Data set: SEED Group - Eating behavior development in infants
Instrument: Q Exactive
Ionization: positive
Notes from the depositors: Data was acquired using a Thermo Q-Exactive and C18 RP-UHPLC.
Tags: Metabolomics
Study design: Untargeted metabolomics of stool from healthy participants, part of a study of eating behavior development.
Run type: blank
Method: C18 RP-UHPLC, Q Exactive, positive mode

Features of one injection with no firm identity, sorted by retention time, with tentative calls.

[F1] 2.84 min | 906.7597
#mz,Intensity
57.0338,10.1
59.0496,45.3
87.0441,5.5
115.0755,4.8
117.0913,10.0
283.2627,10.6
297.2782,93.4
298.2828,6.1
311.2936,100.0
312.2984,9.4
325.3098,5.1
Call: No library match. Formula: undetermined. Fragments with one fitting formula: 117.0913 C6H13O2+, 87.0441 C4H7O2+, 59.0496 C3H7O+, 57.0338 C3H5O+.

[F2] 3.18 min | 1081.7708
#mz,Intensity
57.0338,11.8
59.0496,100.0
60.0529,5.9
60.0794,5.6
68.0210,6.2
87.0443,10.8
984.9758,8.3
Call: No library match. Formula: undetermined. Fragments with one fitting formula: 87.0443 C4H7O2+, 59.0496 C3H7O+, 57.0338 C3H5O+.

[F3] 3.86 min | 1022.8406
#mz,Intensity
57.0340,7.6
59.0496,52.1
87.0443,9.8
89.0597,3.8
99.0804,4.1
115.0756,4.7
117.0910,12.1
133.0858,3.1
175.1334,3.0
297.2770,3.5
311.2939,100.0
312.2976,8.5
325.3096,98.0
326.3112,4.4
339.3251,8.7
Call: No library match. Formula: undetermined. Fragments with one fitting formula: 117.0910 C6H13O2+, 87.0443 C4H7O2+, 59.0496 C3H7O+, 57.0340 C3H5O+.

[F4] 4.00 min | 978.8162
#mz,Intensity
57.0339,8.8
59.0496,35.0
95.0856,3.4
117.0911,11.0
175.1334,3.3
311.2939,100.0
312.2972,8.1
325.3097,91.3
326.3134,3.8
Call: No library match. Formula: undetermined. Fragments with one fitting formula: 117.0911 C6H13O2+, 59.0496 C3H7O+, 57.0339 C3H5O+.

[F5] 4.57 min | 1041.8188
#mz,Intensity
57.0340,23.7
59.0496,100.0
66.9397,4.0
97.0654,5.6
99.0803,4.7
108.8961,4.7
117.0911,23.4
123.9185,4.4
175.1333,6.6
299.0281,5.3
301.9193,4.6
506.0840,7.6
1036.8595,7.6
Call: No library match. Formula: undetermined. Fragments with one fitting formula: 117.0911 C6H13O2+, 97.0654 C6H9O+, 59.0496 C3H7O+, 57.0340 C3H5O+.

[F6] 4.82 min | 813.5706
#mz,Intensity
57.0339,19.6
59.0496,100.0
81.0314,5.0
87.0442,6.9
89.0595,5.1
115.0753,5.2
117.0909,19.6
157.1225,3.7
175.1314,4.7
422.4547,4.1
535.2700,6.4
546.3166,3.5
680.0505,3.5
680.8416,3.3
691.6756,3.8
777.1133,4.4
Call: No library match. Formula: undetermined. Fragments with one fitting formula: 117.0909 C6H13O2+, 115.0753 C6H11O2+, 89.0595 C4H9O2+, 87.0442 C4H7O2+, 59.0496 C3H7O+, 57.0339 C3H5O+.

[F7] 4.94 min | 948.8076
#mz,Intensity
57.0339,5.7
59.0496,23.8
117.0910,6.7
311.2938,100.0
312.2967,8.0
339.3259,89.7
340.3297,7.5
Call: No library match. Formula: undetermined. Fragments with one fitting formula: 117.0910 C6H13O2+, 59.0496 C3H7O+, 57.0339 C3H5O+.

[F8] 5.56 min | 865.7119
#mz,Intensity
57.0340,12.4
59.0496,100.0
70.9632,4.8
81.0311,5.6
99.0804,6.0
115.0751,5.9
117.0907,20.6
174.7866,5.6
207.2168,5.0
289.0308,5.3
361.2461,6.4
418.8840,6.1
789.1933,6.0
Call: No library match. Formula: undetermined. Fragments with one fitting formula: 99.0804 C6H11O+, 59.0496 C3H7O+, 57.0340 C3H5O+.
